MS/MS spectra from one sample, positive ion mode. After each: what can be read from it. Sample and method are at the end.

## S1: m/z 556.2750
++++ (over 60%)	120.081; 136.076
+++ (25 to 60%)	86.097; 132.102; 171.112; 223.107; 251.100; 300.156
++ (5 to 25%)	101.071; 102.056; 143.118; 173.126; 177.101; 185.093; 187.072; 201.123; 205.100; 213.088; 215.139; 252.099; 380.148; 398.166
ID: Fragments with one fitting formula: 171.112 C8H15N2O2+, 143.118 C7H15N2O+, 136.076 C8H10NO+, 132.102 C6H14NO2+, 101.071 C4H9N2O+, 86.097 C5H12N+. Commonly read as 136.076 (tyrosine immonium), 86.097 (leucine or isoleucine immonium), though other structures fit. No formula scored well. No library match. tR 223 s.

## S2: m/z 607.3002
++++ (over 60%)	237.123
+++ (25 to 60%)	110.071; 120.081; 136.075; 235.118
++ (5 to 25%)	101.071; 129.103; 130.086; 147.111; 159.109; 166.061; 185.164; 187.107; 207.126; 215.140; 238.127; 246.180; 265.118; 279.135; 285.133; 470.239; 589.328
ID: Fragments with one fitting formula: 136.075 C8H10NO+, 130.086 C6H12NO2+, 110.071 C5H8N3+. Commonly read as 136.075 (tyrosine immonium), 110.071 (histidine immonium), though other structures fit. No formula scored well. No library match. tR 224 s.

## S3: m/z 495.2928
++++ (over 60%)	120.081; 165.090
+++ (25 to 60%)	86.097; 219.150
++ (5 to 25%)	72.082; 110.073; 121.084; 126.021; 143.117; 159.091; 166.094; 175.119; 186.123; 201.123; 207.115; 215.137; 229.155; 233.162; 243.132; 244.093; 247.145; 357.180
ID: Fragments with one fitting formula: 159.091 C10H11N2+, 86.097 C5H12N+. Commonly read as 86.097 (leucine or isoleucine immonium), though other structures fit. No formula scored well. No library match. tR 224 s.

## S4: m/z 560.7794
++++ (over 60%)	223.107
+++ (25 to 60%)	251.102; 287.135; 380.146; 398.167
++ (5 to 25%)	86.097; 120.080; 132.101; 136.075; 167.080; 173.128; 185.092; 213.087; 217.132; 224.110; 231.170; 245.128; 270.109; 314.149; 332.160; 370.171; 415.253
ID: Fragments with one fitting formula: 136.075 C8H10NO+, 132.101 C6H14NO2+. Commonly read as 136.075 (tyrosine immonium), though other structures fit. No formula scored well. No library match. tR 225 s.

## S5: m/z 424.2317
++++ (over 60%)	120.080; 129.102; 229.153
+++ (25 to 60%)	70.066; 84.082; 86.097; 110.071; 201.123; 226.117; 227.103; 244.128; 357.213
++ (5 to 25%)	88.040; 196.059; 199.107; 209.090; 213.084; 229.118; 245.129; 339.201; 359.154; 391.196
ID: Fragments with one fitting formula: 110.071 C5H8N3+. Commonly read as 110.071 (histidine immonium), though other structures fit. No formula scored well. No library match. tR 225 s.

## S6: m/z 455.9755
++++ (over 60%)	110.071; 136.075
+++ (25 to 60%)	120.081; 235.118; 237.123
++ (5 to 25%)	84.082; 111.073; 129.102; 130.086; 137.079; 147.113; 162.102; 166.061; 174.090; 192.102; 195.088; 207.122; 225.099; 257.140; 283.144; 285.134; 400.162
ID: Fragments with one fitting formula: 162.102 C9H12N3+, 147.113 C6H15N2O2+, 136.075 C8H10NO+, 130.086 C6H12NO2+, 110.071 C5H8N3+. Commonly read as 136.075 (tyrosine immonium), 110.071 (histidine immonium), though other structures fit. No formula scored well. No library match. tR 226 s.

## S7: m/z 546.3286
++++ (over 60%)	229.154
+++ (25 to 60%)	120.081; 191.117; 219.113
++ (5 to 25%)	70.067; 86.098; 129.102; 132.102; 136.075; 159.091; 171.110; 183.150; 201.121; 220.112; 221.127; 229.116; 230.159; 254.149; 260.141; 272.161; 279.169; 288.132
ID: Ion C28H44N5O6+, likely [M+H]+ of C28H43N5O6; structure open. Class: Polypeptides. Confidence 0.83. tR 227 s.
Peaks: 279.169: C15H23N2O3+ | 254.149: C12H20N3O3+ | 229.154: C11H21N2O3+ | 221.127: C10H15N5O+• | 220.112: C16H14N+ | 219.113: C12H15N2O2+ | 183.150: C10H19N2O+ | 159.091: C10H11N2+ | 136.075: C8H10NO+ | 132.102: C6H14NO2+

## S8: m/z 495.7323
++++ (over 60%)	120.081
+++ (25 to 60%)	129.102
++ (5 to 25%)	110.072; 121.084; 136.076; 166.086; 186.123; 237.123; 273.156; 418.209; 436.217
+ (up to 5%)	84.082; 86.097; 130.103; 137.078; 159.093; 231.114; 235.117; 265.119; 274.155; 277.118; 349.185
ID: Fragments with one fitting formula: 166.086 C9H12NO2+, 136.076 C8H10NO+. Commonly read as 136.076 (tyrosine immonium), though other structures fit. No formula scored well. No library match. tR 228 s.

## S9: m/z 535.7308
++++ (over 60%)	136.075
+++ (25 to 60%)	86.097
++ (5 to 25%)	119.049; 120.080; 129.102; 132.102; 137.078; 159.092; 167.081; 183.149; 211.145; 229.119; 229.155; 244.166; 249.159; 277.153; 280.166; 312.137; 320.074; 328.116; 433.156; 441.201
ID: Fragments with one fitting formula: 167.081 C8H11N2O2+, 136.075 C8H10NO+, 132.102 C6H14NO2+, 86.097 C5H12N+. Commonly read as 136.075 (tyrosine immonium), 86.097 (leucine or isoleucine immonium), though other structures fit. No formula scored well. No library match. tR 228 s.

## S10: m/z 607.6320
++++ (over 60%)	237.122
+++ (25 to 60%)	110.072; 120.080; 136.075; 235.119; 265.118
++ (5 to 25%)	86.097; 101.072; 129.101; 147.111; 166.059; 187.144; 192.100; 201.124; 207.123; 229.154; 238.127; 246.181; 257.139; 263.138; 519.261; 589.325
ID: Fragments with one fitting formula: 136.075 C8H10NO+, 110.072 C5H8N3+. Commonly read as 136.075 (tyrosine immonium), 110.072 (histidine immonium), though other structures fit. No formula scored well. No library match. tR 229 s.

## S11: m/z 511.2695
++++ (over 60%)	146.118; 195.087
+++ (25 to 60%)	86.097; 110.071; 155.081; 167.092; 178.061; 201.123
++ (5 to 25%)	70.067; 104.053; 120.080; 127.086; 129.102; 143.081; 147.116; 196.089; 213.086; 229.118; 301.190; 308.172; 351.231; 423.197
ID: Fragments with one fitting formula: 155.081 C7H11N2O2+, 147.116 C11H15+, 146.118 C7H16NO2+, 143.081 C6H11N2O2+, 127.086 C6H11N2O+, 110.071 C5H8N3+. Commonly read as 110.071 (histidine immonium), though other structures fit. No formula scored well. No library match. tR 229 s.

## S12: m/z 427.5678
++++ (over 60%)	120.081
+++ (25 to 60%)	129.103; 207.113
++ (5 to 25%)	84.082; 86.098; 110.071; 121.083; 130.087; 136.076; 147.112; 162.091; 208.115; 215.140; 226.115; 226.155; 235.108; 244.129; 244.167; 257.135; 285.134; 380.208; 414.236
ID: Fragments with one fitting formula: 136.076 C8H10NO+, 130.087 C6H12NO2+, 110.071 C5H8N3+. Commonly read as 110.071 (histidine immonium), though other structures fit. No formula scored well. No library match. tR 230 s.

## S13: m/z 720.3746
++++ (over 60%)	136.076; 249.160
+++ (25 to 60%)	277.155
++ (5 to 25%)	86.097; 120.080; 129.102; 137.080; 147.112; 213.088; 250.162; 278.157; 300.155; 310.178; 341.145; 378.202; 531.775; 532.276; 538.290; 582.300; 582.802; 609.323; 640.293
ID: Fragments with one fitting formula: 147.112 C6H15N2O2+, 136.076 C8H10NO+. Commonly read as 136.076 (tyrosine immonium), though other structures fit. No formula scored well. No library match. tR 230 s.

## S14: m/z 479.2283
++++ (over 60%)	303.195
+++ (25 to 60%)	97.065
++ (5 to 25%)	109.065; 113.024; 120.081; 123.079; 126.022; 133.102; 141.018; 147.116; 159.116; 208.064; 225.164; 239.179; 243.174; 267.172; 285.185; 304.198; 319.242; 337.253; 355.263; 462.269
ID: Ion C25H35O9+, likely [M+H]+ of C25H34O9; structure open. This scan alone may not settle the call. Confidence 0.83. tR 231 s.
Candidates for C25H34O9 [M+H]+, with the chance of each: 4-Hadg, CC12CCC3C(CCC4=C(OC5OC(C(=O)O)C(O)C(O)C5O)C(=O)CCC43C)C1CCC2=O (17%) | CC12CCC3C(CCC4=CC(=O)CCC43C)C1CC(OC1OC(C(=O)O)C(O)C(O)C1O)C2=O (in silico) (3%) | something else (80%)
Peaks: 303.195: C19H27O3+ (C6H8O6 lost) | 285.185: C19H25O2+ (C6H10O7 lost) | 243.174: C17H23O+ | 239.179: C18H23+ | 225.164: C17H21+ | 159.116: C12H15+ | 147.116: C11H15+ | 141.018: C6H5O4+ | 123.079: C8H11O+ | 113.024: C5H5O3+ | 109.065: C7H9O+ | 97.065: C6H9O+

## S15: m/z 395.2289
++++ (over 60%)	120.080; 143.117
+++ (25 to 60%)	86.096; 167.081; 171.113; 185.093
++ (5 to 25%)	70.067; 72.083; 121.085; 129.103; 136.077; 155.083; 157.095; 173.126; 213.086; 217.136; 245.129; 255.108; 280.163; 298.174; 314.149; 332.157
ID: Fragments with one fitting formula: 171.113 C8H15N2O2+, 167.081 C8H11N2O2+, 86.096 C5H12N+. Commonly read as 86.096 (leucine or isoleucine immonium), though other structures fit. No formula scored well. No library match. tR 231 s.

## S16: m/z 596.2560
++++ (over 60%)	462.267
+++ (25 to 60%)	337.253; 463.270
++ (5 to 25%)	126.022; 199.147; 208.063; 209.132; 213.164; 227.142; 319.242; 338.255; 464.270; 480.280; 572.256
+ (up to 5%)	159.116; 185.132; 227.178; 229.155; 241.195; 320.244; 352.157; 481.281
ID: Composition C26H46NO10S2+; not identified further. tR 232 s.

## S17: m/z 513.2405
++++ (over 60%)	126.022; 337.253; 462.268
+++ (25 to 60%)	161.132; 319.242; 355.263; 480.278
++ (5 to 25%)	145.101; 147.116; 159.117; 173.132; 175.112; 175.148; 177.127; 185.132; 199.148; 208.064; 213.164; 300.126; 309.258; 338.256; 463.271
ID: Fragments with one fitting formula: 173.132 C13H17+, 161.132 C12H17+, 159.117 C12H15+, 147.116 C11H15+, 145.101 C11H13+. No formula scored well. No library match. tR 235 s.

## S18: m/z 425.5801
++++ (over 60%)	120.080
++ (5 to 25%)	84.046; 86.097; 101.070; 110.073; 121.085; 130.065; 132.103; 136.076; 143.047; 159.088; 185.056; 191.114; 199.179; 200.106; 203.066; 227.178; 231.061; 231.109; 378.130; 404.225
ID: Fragments with one fitting formula: 130.065 C9H8N+, 86.097 C5H12N+. No formula scored well. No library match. tR 242 s.

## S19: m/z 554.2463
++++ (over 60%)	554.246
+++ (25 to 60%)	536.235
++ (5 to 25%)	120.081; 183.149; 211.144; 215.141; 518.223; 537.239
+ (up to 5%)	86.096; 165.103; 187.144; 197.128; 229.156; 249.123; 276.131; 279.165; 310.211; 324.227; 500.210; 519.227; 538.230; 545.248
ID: Losses from the precursor: H2O to 536.235. Fragments with one fitting formula: 86.096 C5H12N+. No formula scored well. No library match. tR 242 s.

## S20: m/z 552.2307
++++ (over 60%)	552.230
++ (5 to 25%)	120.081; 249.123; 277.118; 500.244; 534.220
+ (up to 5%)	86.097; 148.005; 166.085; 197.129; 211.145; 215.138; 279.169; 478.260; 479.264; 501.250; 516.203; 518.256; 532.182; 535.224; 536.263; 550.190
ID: Best ion formula, uncertain: C24H34N5O10+. This spectrum alone may not be enough to confirm it. Confidence 0.78. tR 245 s.
Candidates for C24H33N5O10 [M+H]+, with the chance of each: CC(NC(=O)C(N)CC(=O)O)C(=O)NC(Cc1ccc(O)cc1)C(=O)N1CCCC1C(=O)NC(CO)C(=O)O (39%) | something else (61%)
Peaks: 552.230: C24H34N5O10+ (precursor) | 534.220: C24H32N5O9+ (H2O lost) | 279.169: C15H23N2O3+ | 277.118: C14H17N2O4+ | 249.123: C13H17N2O3+ | 197.129: C10H17N2O2+ | 166.085: C9H12NO2+ | 86.097: C5H12N+

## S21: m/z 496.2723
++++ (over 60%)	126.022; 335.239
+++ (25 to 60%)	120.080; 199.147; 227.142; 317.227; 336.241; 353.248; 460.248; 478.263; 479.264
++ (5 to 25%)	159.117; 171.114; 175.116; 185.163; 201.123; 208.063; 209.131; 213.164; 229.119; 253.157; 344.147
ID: Composition C26H42NO6S+; not identified further. tR 246 s.

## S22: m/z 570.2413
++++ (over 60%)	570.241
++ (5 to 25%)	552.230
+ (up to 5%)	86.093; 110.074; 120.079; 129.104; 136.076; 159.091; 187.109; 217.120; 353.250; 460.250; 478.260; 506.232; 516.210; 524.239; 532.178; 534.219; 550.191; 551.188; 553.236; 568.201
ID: Losses from the precursor: H2O to 552.230, 2 H2O to 534.219. Fragments with one fitting formula: 159.091 C10H11N2+, 136.076 C8H10NO+. No formula scored well. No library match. tR 246 s.

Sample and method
Organism or sample type: Mus musculus
Instrument: impact
Method: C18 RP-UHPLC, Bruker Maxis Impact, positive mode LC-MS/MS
Keywords: GNPS, Metabolomics, mus musculus
Accession: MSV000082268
